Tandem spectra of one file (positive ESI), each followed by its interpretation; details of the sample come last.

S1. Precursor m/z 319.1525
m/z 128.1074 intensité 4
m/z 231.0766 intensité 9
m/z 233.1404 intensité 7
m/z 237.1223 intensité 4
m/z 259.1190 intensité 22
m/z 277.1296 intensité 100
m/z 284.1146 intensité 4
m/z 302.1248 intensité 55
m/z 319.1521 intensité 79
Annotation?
Best ion formula, uncertain: C14H19N6O3+. (p = 0.77). Observed at 3.0 min.
Peak formulas, by exact mass: m/z 128.1074 C7H14NO+ | m/z 231.0766 C12H11N2O3+ | m/z 233.1404 C12H17N4O+ | m/z 259.1190 C13H15N4O2+ | m/z 277.1296 C13H17N4O3+ | m/z 302.1248 C14H16N5O3+ | m/z 319.1521 C14H19N6O3+ (precursor)

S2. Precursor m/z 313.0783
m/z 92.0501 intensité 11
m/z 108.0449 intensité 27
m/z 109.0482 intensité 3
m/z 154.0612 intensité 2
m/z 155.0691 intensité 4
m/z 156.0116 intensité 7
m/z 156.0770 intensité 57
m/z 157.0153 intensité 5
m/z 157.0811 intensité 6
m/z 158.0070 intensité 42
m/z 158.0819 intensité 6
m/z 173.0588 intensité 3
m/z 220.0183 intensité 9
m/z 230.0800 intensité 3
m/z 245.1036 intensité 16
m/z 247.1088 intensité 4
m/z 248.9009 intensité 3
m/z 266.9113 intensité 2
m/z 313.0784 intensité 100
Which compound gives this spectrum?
Fragments with one fitting formula: 158.0819 C7H12NO3+, 156.0770 C6H10N3O2+, 108.0449 C6H6NO+, 92.0501 C6H6N+. Observed at 5.2 min.

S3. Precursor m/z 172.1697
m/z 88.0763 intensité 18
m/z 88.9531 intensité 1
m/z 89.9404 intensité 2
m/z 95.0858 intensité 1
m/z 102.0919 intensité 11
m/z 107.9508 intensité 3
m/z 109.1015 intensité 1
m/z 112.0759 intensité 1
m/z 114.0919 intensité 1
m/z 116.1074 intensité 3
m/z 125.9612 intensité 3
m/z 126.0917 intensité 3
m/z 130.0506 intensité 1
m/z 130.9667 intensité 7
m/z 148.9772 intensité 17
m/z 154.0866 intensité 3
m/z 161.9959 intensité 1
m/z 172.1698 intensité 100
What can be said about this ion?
Ion C10H22NO+, likely [M+H]+ of C10H21NO; structure open. Observed at 7.4 min.

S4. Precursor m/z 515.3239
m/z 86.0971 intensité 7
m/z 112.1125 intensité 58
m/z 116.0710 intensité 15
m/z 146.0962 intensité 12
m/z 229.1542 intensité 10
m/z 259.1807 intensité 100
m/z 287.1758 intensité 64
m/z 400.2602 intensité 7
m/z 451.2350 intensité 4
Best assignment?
Ion C28H43N4O5+, likely [M+H]+ of C28H42N4O5; structure open. (p = 0.85). Observed at 6.7 min.
Peak formulas, by exact mass: m/z 86.0971 C5H12N+ | m/z 112.1125 C7H14N+ | m/z 116.0710 C5H10NO2+ | m/z 146.0962 C10H12N+ | m/z 259.1807 C16H23N2O+ | m/z 287.1758 C17H23N2O2+ | m/z 400.2602 C23H34N3O3+

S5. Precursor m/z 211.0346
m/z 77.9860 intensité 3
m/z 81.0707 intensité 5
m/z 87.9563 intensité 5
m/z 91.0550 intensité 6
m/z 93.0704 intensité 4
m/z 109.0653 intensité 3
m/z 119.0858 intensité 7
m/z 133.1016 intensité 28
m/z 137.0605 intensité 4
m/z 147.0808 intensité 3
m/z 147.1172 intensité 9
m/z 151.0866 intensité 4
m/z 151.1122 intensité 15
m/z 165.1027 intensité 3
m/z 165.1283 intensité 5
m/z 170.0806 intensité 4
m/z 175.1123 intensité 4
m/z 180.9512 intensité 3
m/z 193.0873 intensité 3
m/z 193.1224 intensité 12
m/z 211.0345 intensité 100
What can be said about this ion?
No confident match or formula. Observed at 3.8 min.

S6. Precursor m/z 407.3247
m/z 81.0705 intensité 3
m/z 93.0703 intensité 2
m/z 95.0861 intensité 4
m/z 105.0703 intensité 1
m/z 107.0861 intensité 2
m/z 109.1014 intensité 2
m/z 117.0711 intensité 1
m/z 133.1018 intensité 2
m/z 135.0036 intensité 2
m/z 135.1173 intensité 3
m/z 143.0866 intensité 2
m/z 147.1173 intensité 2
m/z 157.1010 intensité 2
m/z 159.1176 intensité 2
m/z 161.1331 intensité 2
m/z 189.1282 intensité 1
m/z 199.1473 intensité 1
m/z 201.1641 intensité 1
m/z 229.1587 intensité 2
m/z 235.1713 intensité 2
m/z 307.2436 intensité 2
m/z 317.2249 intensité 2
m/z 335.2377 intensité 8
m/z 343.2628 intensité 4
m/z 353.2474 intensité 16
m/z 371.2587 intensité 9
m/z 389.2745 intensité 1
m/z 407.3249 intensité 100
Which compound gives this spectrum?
Best ion formula, uncertain: C22H44N2NaO3+. Another ion of the same compound would help confirm this. Observed at 7.3 min.

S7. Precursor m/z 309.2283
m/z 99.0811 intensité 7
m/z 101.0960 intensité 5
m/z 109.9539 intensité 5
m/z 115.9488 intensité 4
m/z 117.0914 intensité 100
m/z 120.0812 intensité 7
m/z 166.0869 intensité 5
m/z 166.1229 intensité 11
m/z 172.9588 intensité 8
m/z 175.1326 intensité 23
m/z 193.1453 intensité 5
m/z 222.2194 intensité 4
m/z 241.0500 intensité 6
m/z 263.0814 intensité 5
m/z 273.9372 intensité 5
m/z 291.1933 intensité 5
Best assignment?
Fragments with one fitting formula: 166.1229 C10H16NO+, 120.0812 C8H10N+, 117.0914 C6H13O2+, 101.0960 C6H13O+, 99.0811 C6H11O+. Tentative formulas, best first: C16H29N4O2+ (score 0.31, explains 62%). Observed at 4.7 min.

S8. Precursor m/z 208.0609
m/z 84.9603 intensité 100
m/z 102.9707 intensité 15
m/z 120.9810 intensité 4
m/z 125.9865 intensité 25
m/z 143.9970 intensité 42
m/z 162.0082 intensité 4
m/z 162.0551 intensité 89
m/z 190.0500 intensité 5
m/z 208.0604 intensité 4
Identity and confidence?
Ion C10H10NO4+, likely [M+H]+ of C10H9NO4; structure open. Some main peaks are unassigned, so the spectrum may be mixed. Observed at 2.8 min.

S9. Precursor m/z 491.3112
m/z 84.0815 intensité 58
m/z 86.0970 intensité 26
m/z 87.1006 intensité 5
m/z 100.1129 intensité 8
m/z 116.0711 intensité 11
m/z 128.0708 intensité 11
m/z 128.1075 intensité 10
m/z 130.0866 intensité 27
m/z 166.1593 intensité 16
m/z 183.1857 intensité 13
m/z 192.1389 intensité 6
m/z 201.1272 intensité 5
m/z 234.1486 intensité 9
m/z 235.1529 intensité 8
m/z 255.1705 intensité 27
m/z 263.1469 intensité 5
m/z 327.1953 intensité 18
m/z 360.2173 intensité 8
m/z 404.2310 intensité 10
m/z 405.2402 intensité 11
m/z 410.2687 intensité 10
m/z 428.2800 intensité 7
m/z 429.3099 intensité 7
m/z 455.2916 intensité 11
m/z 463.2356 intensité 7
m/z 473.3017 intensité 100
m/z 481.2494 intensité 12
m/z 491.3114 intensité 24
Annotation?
Best ion formula, uncertain: C27H43N2O6+. (p = 0.77). Observed at 6.8 min.
Peak formulas, by exact mass: m/z 84.0815 C5H10N+ | m/z 86.0970 C5H12N+ | m/z 100.1129 C6H14N+ | m/z 116.0711 C5H10NO2+ | m/z 128.0708 C6H10NO2+ | m/z 128.1075 C7H14NO+ | m/z 130.0866 C6H12NO2+ | m/z 166.1593 C11H20N+ | m/z 183.1857 C11H23N2+ | m/z 192.1389 C12H18NO+ | m/z 201.1272 C14H17O+ | m/z 234.1486 C14H20NO2+ | m/z 255.1705 C13H23N2O3+ | m/z 360.2173 C21H30NO4+ | m/z 405.2402 C22H33N2O5+ | m/z 428.2800 C26H38NO4+ | m/z 455.2916 C27H39N2O4+ | m/z 473.3017 C27H41N2O5+ | m/z 491.3114 C27H43N2O6+ (precursor)

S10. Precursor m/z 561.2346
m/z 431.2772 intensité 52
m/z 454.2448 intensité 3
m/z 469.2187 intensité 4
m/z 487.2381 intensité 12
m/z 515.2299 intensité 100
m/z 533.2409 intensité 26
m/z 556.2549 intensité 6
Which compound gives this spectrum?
Neutral losses: CO to 533.2409, CH2O2 to 515.2299. Observed at 6.6 min.

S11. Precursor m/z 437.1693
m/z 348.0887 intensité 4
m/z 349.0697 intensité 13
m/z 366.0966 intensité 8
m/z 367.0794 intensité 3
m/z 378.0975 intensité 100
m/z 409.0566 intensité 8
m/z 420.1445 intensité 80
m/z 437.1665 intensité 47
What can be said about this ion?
Neutral losses: NH3 to 420.1445, C3H9N to 378.0975. Observed at 4.9 min.

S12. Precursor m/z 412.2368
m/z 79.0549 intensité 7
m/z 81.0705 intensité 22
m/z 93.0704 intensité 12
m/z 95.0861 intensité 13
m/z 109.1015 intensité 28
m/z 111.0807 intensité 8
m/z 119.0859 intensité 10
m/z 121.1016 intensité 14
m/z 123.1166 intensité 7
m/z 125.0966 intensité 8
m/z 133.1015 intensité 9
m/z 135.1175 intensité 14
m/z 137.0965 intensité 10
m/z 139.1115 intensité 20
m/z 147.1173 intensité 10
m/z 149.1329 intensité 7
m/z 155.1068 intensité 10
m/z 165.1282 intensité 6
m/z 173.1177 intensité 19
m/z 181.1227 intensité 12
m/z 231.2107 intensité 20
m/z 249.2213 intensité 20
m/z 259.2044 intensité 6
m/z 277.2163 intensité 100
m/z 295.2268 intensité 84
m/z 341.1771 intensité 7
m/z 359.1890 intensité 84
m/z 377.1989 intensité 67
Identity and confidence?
Ion C18H38NO7S+, likely [M+NH4]+ of C18H34O7S; structure open. (p = 0.88). Observed at 6.1 min.
Peak formulas, by exact mass: m/z 79.0549 C6H7+ | m/z 81.0705 C6H9+ | m/z 93.0704 C7H9+ | m/z 95.0861 C7H11+ | m/z 109.1015 C8H13+ | m/z 111.0807 C7H11O+ | m/z 119.0859 C9H11+ | m/z 121.1016 C9H13+ | m/z 123.1166 C9H15+ | m/z 125.0966 C8H13O+ | m/z 133.1015 C10H13+ | m/z 135.1175 C10H15+ | m/z 137.0965 C9H13O+ | m/z 139.1115 C9H15O+ | m/z 147.1173 C11H15+ | m/z 149.1329 C11H17+ | m/z 155.1068 C9H15O2+ | m/z 165.1282 C11H17O+ | m/z 173.1177 C9H17O3+ | m/z 181.1227 C11H17O2+ | m/z 231.2107 C17H27+ | m/z 249.2213 C17H29O+ | m/z 359.1890 C18H31O5S+

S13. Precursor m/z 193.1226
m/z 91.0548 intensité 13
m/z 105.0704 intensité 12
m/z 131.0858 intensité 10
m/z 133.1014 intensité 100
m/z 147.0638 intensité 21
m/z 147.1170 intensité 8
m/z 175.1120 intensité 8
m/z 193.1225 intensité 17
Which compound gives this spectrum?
[M+H-H2O]+ of C12H18O3, probably Jasmonic acid, CCC=CCC1C(=O)CCC1CC(=O)O. (p = 0.74). Observed at 3.5 min.
Peak formulas, by exact mass: m/z 91.0548 C7H7+ | m/z 105.0704 C8H9+ | m/z 131.0858 C10H11+ | m/z 133.1014 C10H13+ | m/z 147.1170 C11H15+ | m/z 175.1120 C12H15O+ | m/z 193.1225 C12H17O2+ (precursor)
Possible structures for C12H18O3 [M+H-H2O]+ (probability): 74% Jasmonic acid, CCC=CCC1C(=O)CCC1CC(=O)O | 26% other

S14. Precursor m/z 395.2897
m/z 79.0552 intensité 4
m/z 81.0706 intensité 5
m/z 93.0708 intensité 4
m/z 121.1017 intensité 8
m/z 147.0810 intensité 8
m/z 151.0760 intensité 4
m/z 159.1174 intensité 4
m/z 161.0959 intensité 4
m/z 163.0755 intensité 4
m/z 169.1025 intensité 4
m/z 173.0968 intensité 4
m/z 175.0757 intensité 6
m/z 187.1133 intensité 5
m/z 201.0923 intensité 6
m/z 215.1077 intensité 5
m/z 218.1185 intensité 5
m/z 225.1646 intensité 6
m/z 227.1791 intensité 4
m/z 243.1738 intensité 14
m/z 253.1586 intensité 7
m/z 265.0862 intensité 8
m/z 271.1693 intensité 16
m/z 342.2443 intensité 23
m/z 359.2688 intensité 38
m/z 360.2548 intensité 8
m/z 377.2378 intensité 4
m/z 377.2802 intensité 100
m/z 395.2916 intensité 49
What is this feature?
Ion C22H39N2O4+, likely [M+H]+ of C22H38N2O4; structure open. (p = 0.89). Observed at 5.0 min.
Peak formulas, by exact mass: m/z 79.0552 C6H7+ | m/z 81.0706 C6H9+ | m/z 121.1017 C9H13+ | m/z 147.0810 C10H11O+ | m/z 161.0959 C11H13O+ | m/z 169.1025 C13H13+ | m/z 173.0968 C12H13O+ | m/z 175.0757 C11H11O2+ | m/z 187.1133 C13H15O+ | m/z 201.0923 C13H13O2+ | m/z 215.1077 C14H15O2+ | m/z 342.2443 C22H32NO2+ | m/z 360.2548 C22H34NO3+ | m/z 377.2802 C22H37N2O3+ | m/z 395.2916 C22H39N2O4+ (precursor)

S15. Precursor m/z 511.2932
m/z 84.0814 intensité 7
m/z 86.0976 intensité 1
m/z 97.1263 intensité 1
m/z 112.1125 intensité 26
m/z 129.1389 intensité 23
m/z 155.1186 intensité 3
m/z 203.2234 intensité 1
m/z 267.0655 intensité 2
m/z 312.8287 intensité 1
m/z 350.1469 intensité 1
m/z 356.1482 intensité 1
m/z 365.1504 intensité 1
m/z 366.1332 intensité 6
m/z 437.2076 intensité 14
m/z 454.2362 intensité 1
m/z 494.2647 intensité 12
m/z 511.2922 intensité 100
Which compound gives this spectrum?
Fragments with one fitting formula: 155.1186 C8H15N2O+, 129.1389 C7H17N2+, 112.1125 C7H14N+, 84.0814 C5H10N+. Often a marker: 84.0814 (lysine or pipecolate immonium); isomers are possible. Tentative formulas, best first: C28H39N4O5+ (score 0.18, explains 78%). Observed at 3.0 min.

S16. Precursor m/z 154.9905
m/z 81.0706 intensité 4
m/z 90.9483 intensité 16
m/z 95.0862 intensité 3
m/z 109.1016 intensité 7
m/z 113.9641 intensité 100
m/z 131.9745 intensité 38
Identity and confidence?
Reads as iron adduct ion (FeC4H7N2O+). (p = 0.92). Observed at 2.8 min.

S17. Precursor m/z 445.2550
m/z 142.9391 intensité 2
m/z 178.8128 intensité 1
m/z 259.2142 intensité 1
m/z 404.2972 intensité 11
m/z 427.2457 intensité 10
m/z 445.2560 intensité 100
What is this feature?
Ion formula C24H38NaO6+; adduct and structure open. Another ion of the same compound would help confirm this. Observed at 7.2 min.

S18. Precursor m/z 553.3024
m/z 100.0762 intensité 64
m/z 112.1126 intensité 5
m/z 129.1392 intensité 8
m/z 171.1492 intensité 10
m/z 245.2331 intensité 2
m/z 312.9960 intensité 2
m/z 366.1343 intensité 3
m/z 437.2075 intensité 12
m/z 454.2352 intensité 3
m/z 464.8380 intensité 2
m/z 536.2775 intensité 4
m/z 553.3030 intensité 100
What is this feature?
Tentative formulas, best first: C30H41N4O6+ (score 0.70, explains 73%). If C30H41N4O6+: peaks explained: 536.2775 C30H38N3O6+, 454.2352 C25H32N3O5+, 437.2075 C25H29N2O5+, 366.1343 C21H20NO5+, 171.1492 C9H19N2O+, 129.1392 C7H17N2+, 112.1126 C7H14N+, 100.0762 C5H10NO+. Observed at 3.7 min.

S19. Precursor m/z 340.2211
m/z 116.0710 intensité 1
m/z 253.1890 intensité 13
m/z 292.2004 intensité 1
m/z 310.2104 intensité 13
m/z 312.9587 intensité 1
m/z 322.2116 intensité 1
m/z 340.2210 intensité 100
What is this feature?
Neutral losses: CH2O to 310.2104. Tentative formulas, best first: C15H31N3NaO4+ (score 0.10, explains 90%). Observed at 4.2 min.

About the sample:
Organism: Mus musculus
Instrument: Q Exactive
Study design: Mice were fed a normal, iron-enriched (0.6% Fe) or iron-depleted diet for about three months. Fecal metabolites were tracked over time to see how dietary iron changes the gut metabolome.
This injection: extract: methanol-water (4:1); method: C18 reverse phase, positive ESI, Q Exactive; health: healthy; material: feces
Title: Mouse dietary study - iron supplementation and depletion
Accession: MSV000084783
